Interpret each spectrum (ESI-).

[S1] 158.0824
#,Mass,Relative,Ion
1,72.046,100,C3H6NO- (C4H6O2 lost)
2,158.083,24,C7H12NO3- precursor
3,53.967,24,
4,88.886,22,
Call: Likely formula C7H13NO3 ([M-H]-, ion C7H12NO3-). (p = 0.79). Eluted at 942 s. Collision energy 37.

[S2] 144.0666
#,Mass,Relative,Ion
1,58.030,100,C2H4NO- (C4H6O2 lost)
2,102.056,36,C4H8NO2- (C2H2O lost)
3,94.456,16,
4,66.121,14,
Call: [M-H]- of C6H11NO3; best candidate, uncertain: 4-acetamidobutanoate, CC(=O)NCCCC(=O)O. (p = 0.69). Eluted at 943 s. Collision energy 37.
Structure candidates for C6H11NO3 [M-H]-, most likely first: 4-acetamidobutanoate, CC(=O)NCCCC(=O)O: 0.69 | 2-acetamidobutanoic acid, CCC(NC(C)=O)C(=O)O: 0.03 | 3-acetamidobutanoic acid, CC(=O)NC(C)CC(=O)O: 0.03 | none of these: 0.25

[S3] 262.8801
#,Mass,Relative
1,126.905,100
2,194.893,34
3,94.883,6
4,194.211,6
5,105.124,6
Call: Reads as inorganic or metal-containing ion. (p = 0.65). Eluted at 944 s. Collision energy 37.

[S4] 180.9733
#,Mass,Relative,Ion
1,112.986,100,C2F3O2- (CHNaO2 lost)
2,84.916,18,
3,94.379,15,
4,169.556,15,
5,71.859,15,
6,55.712,14,
Call: Likely formula C2HF3O2 ([M-H+HCOONa]-, ion C3HF3NaO4-). Another ion of the same compound would help confirm this. (p = 0.75). Eluted at 945 s. Collision energy 37.

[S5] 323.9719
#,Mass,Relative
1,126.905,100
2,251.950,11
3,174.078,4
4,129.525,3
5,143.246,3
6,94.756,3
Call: Reads as inorganic or metal-containing ion. This scan alone may not settle the call. (p = 0.78). Eluted at 949 s. Collision energy 37.

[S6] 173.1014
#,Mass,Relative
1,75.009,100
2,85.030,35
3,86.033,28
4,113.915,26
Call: Ion formula C8H14NO3-; adduct and structure open. The selected precursor is its M+1 isotope peak. (p = 0.98). Eluted at 949 s. Collision energy 37.

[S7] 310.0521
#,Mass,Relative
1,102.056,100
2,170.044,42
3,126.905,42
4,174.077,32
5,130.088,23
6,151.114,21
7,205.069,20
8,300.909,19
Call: Not annotated. Eluted at 950 s. Collision energy 37.

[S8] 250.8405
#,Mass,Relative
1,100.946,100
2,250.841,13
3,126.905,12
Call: Reads as inorganic or metal-containing ion. (p = 0.65). Eluted at 953 s. Collision energy 37.

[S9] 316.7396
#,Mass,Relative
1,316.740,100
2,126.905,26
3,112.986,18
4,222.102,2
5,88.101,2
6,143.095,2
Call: Reads as inorganic or metal-containing ion. (p = 0.65). Eluted at 953 s. Collision energy 37.

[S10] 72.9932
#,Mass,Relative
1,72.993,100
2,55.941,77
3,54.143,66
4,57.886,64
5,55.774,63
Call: Ion formula C2HO3-; adduct and structure open. This scan alone may not settle the call. Some main peaks are unassigned, so the spectrum may be mixed. Eluted at 955 s. Collision energy 37.

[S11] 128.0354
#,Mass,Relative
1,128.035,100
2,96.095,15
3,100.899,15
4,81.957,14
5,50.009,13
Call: Ion formula C5H6NO3-; adduct and structure open. Eluted at 956 s. Collision energy 37.

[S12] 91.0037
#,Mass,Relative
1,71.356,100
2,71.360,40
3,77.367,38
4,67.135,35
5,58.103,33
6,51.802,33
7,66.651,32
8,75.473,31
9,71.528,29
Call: Tentative composition C2H3O4-. Another ion of the same compound would help confirm this. Some main peaks are unassigned, so the spectrum may be mixed. Eluted at 957 s. Collision energy 37.

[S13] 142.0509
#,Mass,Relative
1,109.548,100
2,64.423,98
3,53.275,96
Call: Tentative composition C6H8NO3-. Another ion of the same compound would help confirm this. Some main peaks are unassigned, so the spectrum may be mixed. Eluted at 957 s. Collision energy 37.

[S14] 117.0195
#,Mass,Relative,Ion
1,73.030,100,C3H5O2- (CO2 lost)
2,117.020,30,C4H5O4- precursor
3,54.008,20,
Call: Likely formula C4H6O4 ([M-H]-, ion C4H5O4-). This scan alone may not settle the call. (p = 0.89) The spectrum may be mixed. Eluted at 958 s. Collision energy 37.
Structure candidates for C4H6O4 [M-H]-, most likely first: Succinic acid, O=C(O)CCC(=O)O: 0.32 | 2-(2-hydroxyoxiran-2-yl)acetic acid, O=C(O)CC1(O)CO1: 0.06 | Methylmalonic acid, CC(C(=O)O)C(=O)O: 0.04 | none of these: 0.58

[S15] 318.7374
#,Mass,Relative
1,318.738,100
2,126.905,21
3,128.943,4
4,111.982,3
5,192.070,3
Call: Reads as inorganic or metal-containing ion. (p = 0.65). Eluted at 958 s. Collision energy 37.

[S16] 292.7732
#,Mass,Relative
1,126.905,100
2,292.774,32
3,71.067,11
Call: Reads as inorganic or metal-containing ion. (p = 0.65). Eluted at 961 s. Collision energy 37.

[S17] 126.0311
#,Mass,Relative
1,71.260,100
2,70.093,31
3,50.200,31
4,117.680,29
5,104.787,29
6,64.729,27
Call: Tentative composition C4H4N3O2-. Another ion of the same compound would help confirm this. Some main peaks are unassigned, so the spectrum may be mixed. The spectrum may be mixed. Eluted at 963 s. Collision energy 37.

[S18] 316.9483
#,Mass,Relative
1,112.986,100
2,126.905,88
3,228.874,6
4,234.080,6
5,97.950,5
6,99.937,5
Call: Reads as inorganic or metal-containing ion. (p = 0.65) The spectrum may be mixed. Eluted at 963 s. Collision energy 37.

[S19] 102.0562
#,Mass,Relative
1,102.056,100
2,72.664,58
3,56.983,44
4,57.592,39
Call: Tentative composition C4H8NO2-. May be an in-source fragment. Some main peaks are unassigned, so the spectrum may be mixed. Eluted at 964 s. Collision energy 37.

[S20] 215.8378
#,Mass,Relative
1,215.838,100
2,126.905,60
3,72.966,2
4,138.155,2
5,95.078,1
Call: Reads as inorganic or metal-containing ion. (p = 0.65). Eluted at 965 s. Collision energy 37.

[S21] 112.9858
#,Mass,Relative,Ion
1,68.996,100,CF3- (CO2 lost)
2,71.531,23,
3,80.692,5,
4,74.397,4,
Call: Likely formula C2HF3O2 ([M-H]-, ion C2F3O2-). Class: Carboxylic acids and derivatives. This scan alone may not settle the call. (p = 0.91). Eluted at 967 s. Collision energy 37.
Structure candidates for C2HF3O2 [M-H]-, most likely first: Trifluoroacetic acid, O=C(O)C(F)(F)F: 0.48 | 2,2-difluoro-2-hydroxyacetyl fluoride, O=C(F)C(O)(F)F: 0.13 | fluoro 2,2-difluoroacetate, O=C(OF)C(F)F: 0.03 | none of these: 0.36

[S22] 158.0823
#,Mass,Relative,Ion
1,72.045,100,C3H6NO- (C4H6O2 lost)
2,158.082,24,C7H12NO3- precursor
3,52.023,18,
Call: Likely formula C7H13NO3 ([M-H]-, ion C7H12NO3-). This scan alone may not settle the call. (p = 0.85). Eluted at 967 s. Collision energy 37.
Structure candidates for C7H13NO3 [M-H]-, most likely first: 3-[acetyl(methyl)amino]-2-methylpropanoic acid, CC(=O)N(C)CC(C)C(=O)O: 0.13 | none of these: 0.87

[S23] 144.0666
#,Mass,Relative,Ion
1,58.030,100,C2H4NO- (C4H6O2 lost)
2,102.056,32,C4H8NO2- (C2H2O lost)
3,64.047,18,
4,58.083,17,
Call: [M-H]- of C6H11NO3; best candidate, uncertain: 4-acetamidobutanoate, CC(=O)NCCCC(=O)O. Class: Carboxylic acids and derivatives. (p = 0.60). Eluted at 968 s. Collision energy 37.
Structure candidates for C6H11NO3 [M-H]-, most likely first: 4-acetamidobutanoate, CC(=O)NCCCC(=O)O: 0.60 | 2-acetamidobutanoic acid, CCC(NC(C)=O)C(=O)O: 0.07 | none of these: 0.33

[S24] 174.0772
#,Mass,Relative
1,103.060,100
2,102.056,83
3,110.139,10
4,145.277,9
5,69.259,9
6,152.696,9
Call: Likely formula C7H13NO4 ([M-H]-, ion C7H12NO4-). Some main peaks are unassigned, so the spectrum may be mixed. Eluted at 968 s. Collision energy 37.

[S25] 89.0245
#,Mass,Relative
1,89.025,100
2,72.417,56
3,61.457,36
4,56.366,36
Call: Ion formula C3H5O3-; adduct and structure open. This scan alone may not settle the call. Some main peaks are unassigned, so the spectrum may be mixed. Eluted at 970 s. Collision energy 37.

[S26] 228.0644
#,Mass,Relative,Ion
1,168.044,100,C4H11NO4P- (piece *[N+](C)(C)CCOP(=O)([O-])O)
2,78.959,94,O3P- metaphosphate
3,90.785,21,
4,164.217,20,
5,69.211,19,
6,60.589,17,
Call: Likely Phosphocholine, C[N+](C)(C)CCOP(=O)([O-])O (C5H14NO4P, [M+HCOO]-). (p = 0.88). Eluted at 970 s. Collision energy 37.
Structure candidates, most likely first: Phosphocholine, C[N+](C)(C)CCOP(=O)([O-])O as [M+HCOO]-: 0.88 | Demanyl phosphate, CN(C)CCOP(=O)(O)O as [M+CH3COO]-: 0.03 | none of these: 0.09

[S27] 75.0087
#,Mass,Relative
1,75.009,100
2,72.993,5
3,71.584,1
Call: Ion formula C2H3O3-; adduct and structure open. May be an in-source fragment. Eluted at 971 s. Collision energy 37.

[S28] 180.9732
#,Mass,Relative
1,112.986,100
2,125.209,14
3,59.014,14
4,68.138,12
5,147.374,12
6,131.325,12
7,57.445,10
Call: Probably not a sample metabolite as such: salt cluster ion, C3H3O6Na2-. (p = 0.97). Eluted at 971 s. Collision energy 37.

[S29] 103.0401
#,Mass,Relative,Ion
1,59.014,100,C2H3O2- (C2H4O lost)
2,103.040,10,C4H7O3- precursor
3,72.416,6,
4,57.178,5,
5,72.412,5,
6,84.229,4,
7,56.680,4,
8,58.467,4,
Call: Ion formula C4H7O3-; adduct and structure open. This scan alone may not settle the call. (p = 0.98). Eluted at 972 s. Collision energy 37.

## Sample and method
Source: Mus musculus
Instrument: Thermo Q Exactive Plus Orbitrap
Sample metadata: time: 60 min after glutamine; material: primary hepatocytes; treatment: 5 mM glutamine resupply after glutamine-free medium; genotype: wild type; chromatography: Other; HILICpak VT50 2D column (150 mm x 2.0 mm, 5 µm particle size, Shodex, Japan)
Data set: GLS2KO vs WT mouse hepatocytes
Accession: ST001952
